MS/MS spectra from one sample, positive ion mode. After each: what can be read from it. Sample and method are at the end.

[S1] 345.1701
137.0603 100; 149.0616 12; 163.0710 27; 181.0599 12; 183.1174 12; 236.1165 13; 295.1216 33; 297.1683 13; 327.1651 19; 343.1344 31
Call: Composition C20H25O5+; not identified further. This scan alone may not settle the call. Much of the strong signal is not assigned to this ion. Observed at 3.1 min.

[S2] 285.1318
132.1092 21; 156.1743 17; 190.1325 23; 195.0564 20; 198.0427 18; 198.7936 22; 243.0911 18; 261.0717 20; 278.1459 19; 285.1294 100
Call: Tentative composition C12H22NaO6+. Another ion of the same compound would help confirm this. Much of the strong signal is not assigned to this ion. Observed at 3.1 min.

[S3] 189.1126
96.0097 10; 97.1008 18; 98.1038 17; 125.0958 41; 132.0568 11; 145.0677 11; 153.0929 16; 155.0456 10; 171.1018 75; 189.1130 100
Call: Tentative composition C9H17O4+. Observed at 3.3 min.

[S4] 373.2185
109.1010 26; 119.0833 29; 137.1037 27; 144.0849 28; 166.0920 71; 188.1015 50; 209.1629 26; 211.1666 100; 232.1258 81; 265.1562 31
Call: By mass alone: 109.1010 C8H13+. No formula scored well. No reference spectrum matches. Observed at 3.3 min.

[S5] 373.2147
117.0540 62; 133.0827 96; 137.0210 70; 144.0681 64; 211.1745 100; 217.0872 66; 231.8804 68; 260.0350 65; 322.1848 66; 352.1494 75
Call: Tentative composition C21H29N2O4+. Much of the strong signal is not assigned to this ion. Observed at 3.3 min.

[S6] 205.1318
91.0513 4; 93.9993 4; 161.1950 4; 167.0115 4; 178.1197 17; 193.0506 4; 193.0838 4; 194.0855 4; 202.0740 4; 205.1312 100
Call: Tentative composition C10H18N2NaO+. This scan alone may not settle the call. Observed at 3.4 min.

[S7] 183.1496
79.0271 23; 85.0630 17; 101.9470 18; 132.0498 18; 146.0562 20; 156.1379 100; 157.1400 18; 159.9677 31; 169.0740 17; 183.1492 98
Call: Composition C10H19N2O+; not identified further. This scan alone may not settle the call. Much of the strong signal is not assigned to this ion. Observed at 3.4 min.

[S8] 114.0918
79.0537 16 = C6H7+ (H2O + NH3 lost); 86.0603 13 = C4H8NO+ (C2H4 lost); 114.0910 100 = C6H12NO+ (precursor)
Call: C6H12NO+; most likely C6H11NO as [M+H]+. No structure assigned. This scan alone may not settle the call. Estimated probability 0.77. Observed at 3.5 min.
Chance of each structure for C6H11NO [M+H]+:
  1-Ethyl-2-pyrrolidinone, CCN1CCCC1=O 20%
  other 80%

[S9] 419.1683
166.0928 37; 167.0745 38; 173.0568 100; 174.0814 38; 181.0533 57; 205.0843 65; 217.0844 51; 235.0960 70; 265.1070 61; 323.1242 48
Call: No formula scored well. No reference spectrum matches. Observed at 3.7 min.

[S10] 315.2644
128.1010 8; 149.0625 7; 155.1463 14; 167.1017 6; 198.1803 6; 205.0168 7; 212.2012 100 = C13H26NO+; 212.2336 7; 213.1999 16; 296.1755 10
Call: Tentative composition C17H35N2O3+. This scan alone may not settle the call. Estimated probability 0.57. Observed at 4.1 min.
Chance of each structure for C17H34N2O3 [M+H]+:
  2-[3-(decanoylamino)propyl-dimethylazaniumyl]acetate, CCCCCCCCCC(=O)NCCC[N+](C)(C)CC(=O)[O-] 29%
  other 71%

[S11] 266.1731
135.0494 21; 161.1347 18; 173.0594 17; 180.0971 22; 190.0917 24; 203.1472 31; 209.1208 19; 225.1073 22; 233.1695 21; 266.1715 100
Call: Tentative composition C13H25NNaO3+. Another ion of the same compound would help confirm this. Much of the strong signal is not assigned to this ion. Observed at 4.2 min.

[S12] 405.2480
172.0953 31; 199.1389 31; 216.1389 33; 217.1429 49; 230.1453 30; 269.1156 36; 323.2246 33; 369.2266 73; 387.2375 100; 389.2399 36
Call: C21H35F2O5+; most likely C21H34F2O5 as [M+H]+. No structure assigned. Much of the strong signal is not assigned to this ion. Observed at 4.3 min.

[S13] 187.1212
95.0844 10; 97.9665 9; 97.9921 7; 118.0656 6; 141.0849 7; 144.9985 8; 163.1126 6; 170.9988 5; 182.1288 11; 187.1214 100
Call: Tentative composition C10H16N2Na+. Another ion of the same compound would help confirm this. Observed at 4.4 min.

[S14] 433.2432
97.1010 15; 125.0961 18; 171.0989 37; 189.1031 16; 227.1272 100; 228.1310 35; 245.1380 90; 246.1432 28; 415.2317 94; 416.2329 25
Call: By mass alone: 97.1010 C7H13+. No formula scored well. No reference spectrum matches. Observed at 4.4 min.

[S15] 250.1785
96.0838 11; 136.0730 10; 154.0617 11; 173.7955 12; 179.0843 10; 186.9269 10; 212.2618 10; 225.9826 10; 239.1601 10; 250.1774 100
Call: Tentative composition C13H25NNaO2+. Another ion of the same compound would help confirm this. Observed at 4.5 min.

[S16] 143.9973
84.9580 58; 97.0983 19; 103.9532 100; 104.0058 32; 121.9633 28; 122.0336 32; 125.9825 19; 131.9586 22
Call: Reads as inorganic or metal-containing ion. This scan alone may not settle the call. Estimated probability 0.66. Observed at 4.5 min.

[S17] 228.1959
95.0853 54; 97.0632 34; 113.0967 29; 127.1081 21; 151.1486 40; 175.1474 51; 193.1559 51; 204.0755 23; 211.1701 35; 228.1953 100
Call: Composition C13H26NO2+; not identified further. This scan alone may not settle the call. Observed at 4.5 min.

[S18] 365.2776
126.0535 14 = C4H9NNaO2+; 240.2324 20 = C15H30NO+; 262.2129 12 = C15H29NNaO+; 263.2134 5; 307.2730 13; 308.2709 8; 359.0768 2; 362.7737 2; 363.2854 3; 365.2771 100 = C19H38N2NaO3+ (precursor)
Call: Likely Lauramidopropyl betaine, CCCCCCCCCCCC(=O)NCCC[N+](C)(C)CC(=O)[O-] or a close isomer (C19H38N2O3, [M+Na]+). This scan alone may not settle the call. Estimated probability 0.89. Observed at 4.7 min.
Chance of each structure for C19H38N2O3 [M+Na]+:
  Lauramidopropyl betaine, CCCCCCCCCCCC(=O)NCCC[N+](C)(C)CC(=O)[O-] 89%
  other 11%

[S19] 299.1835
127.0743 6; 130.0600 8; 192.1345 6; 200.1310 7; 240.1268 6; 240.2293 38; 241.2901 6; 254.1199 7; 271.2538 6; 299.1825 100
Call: No formula scored well. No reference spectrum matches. Observed at 4.7 min.

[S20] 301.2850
97.0708 8; 113.0554 11; 168.1291 8; 171.1209 8; 189.1249 8; 240.2312 100 = C15H30NO+ (C2H7NO lost); 241.1294 8; 241.2337 11; 299.1822 18; 301.2883 42 = C17H37N2O2+ (precursor)
Call: C17H37N2O2+; most likely C17H36N2O2 as [M+H]+. No structure assigned. This scan alone may not settle the call. Estimated probability 0.82. Observed at 4.8 min.
Chance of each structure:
  lauramidopropyl dimethylamine oxide, CCCCCCCCCCCC(=O)NCCC[N+](C)(C)[O-] as [M+H]+ 24%
  N-[3-(2-hydroxyethylamino)propyl]dodecanamide, CCCCCCCCCCCC(=O)NCCCNCCO as [M+H]+ 5%
  3-(dodecanoylamino)propyl-hydroxy-dimethylazanium, CCCCCCCCCCCC(=O)NCCC[N+](C)(C)O as [M]+ 5%
  N-[2-(2-hydroxyethylamino)ethyl]tridecanamide, CCCCCCCCCCCCC(=O)NCCNCCO as [M+H]+ 4%
  N-[3-(2-aminoethoxy)propyl]dodecanamide, CCCCCCCCCCCC(=O)NCCCOCCN as [M+H]+ 4%
  other 58%

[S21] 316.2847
95.0843 13 = C7H11+; 197.1900 20 = C13H25O+; 250.2522 31 = C17H32N+ (CH6O3 lost); 251.2573 11; 263.2326 17; 280.2634 100 = C18H34NO+ (2 H2O lost); 281.2655 13; 298.2749 44 = C18H36NO2+ (H2O lost); 299.1648 16; 316.2877 46 = C18H38NO3+ (precursor)
Call: Composition C18H38NO3+; not identified further. This scan alone may not settle the call. Estimated probability 0.95. Observed at 4.9 min.
Chance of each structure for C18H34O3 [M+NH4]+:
  FA 18:1+1O, CCCCCCCCC1OC1CCCCCCCC(=O)O 19%
  other 81%

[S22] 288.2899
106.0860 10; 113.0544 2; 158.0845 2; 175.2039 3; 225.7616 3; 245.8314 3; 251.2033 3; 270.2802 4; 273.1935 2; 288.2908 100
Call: Tentative composition C17H38NO2+. This scan alone may not settle the call. Observed at 4.9 min.

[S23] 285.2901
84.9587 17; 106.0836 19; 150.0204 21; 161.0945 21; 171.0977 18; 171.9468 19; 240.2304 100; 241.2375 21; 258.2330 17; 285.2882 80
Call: Composition C17H37N2O+; not identified further. This scan alone may not settle the call. Observed at 4.9 min.

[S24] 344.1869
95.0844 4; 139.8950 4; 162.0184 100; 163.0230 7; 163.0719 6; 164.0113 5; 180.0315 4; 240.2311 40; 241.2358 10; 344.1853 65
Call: Composition C15H31NNaO4S+; not identified further. Observed at 4.9 min.

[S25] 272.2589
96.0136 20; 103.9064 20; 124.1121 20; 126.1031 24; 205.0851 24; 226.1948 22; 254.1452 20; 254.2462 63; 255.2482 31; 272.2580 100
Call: Tentative composition C16H34NO2+. This scan alone may not settle the call. Observed at 5.0 min.

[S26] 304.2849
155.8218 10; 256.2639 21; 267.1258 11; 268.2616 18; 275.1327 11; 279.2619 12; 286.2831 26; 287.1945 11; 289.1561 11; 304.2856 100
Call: Tentative composition C17H38NO3+. This scan alone may not settle the call. Observed at 5.1 min.

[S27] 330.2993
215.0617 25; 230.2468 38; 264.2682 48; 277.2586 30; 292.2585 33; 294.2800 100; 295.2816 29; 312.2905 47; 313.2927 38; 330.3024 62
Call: No formula scored well. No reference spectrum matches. Observed at 5.1 min.

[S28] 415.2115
103.0553 4 = C8H7+; 107.0861 5 = C8H11+; 119.0859 100 = C9H11+; 120.0885 13; 133.0645 5 = C9H9O+; 135.0806 11 = C9H11O+; 136.0833 5; 268.2683 4; 349.1247 4; 415.2124 11 = C22H32NaO6+ (precursor)
Call: C22H32NaO6+; most likely C22H32O6 as [M+Na]+. No structure assigned. This scan alone may not settle the call. Estimated probability 0.75. Observed at 5.3 min.
Chance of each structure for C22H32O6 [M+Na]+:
  CC(=O)OC1(C)C(OC(=O)C2(C)OC2C)CCC2(C)CC(=O)C(=C(C)C)CC21 39%
  other 61%

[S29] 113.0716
86.0598 100 = C4H8NO+ (HCN lost); 87.0577 54
Call: C5H9N2O+; most likely C5H8N2O as [M+H]+. No structure assigned. Estimated probability 0.87. Observed at 5.4 min.

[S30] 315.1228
105.0335 18 = C7H5O+; 106.0841 16; 149.0597 100 = C9H9O2+; 150.0638 12; 151.0685 5; 268.2697 14; 289.0751 4; 292.1537 4; 298.3092 6; 313.3203 10
Call: Tentative composition C16H20NaO5+. Estimated probability 0.57. Observed at 5.5 min.

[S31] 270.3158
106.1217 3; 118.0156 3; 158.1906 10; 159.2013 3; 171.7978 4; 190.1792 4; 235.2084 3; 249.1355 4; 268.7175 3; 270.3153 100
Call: Tentative composition C18H40N+. This scan alone may not settle the call. Observed at 5.6 min.

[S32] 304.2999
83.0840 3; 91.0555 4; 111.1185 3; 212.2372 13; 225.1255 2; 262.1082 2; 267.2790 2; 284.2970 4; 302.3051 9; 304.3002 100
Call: Tentative composition C21H38N+. This scan alone may not settle the call. Observed at 5.7 min.

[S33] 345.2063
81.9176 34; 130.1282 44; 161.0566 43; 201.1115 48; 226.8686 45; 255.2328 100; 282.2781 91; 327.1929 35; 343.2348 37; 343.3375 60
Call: Tentative composition C21H29O4+. This scan alone may not settle the call. Much of the strong signal is not assigned to this ion. Observed at 5.7 min.

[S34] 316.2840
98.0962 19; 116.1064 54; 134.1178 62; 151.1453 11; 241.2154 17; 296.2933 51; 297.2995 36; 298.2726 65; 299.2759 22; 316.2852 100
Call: By mass alone: 134.1178 C6H16NO2+, 98.0962 C6H12N+. No formula scored well. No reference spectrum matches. Observed at 5.8 min.

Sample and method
Source: Homo sapiens
Mass spectrometer: maXis
Study design: Skin molecules were sampled by swabbing the hands of volunteers and their mobile phones to test whether traces of a person can be detected on objects. Runs cover several hand samples per volunteer plus one phone sample.
Run details: clinical group: healthy; method: C18 reverse phase, ESI positive, maXis; material: hand skin swab; extract: ethanol-water (1:1)
Dataset: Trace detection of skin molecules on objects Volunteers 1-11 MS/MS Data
Keywords: proteomics
Accession: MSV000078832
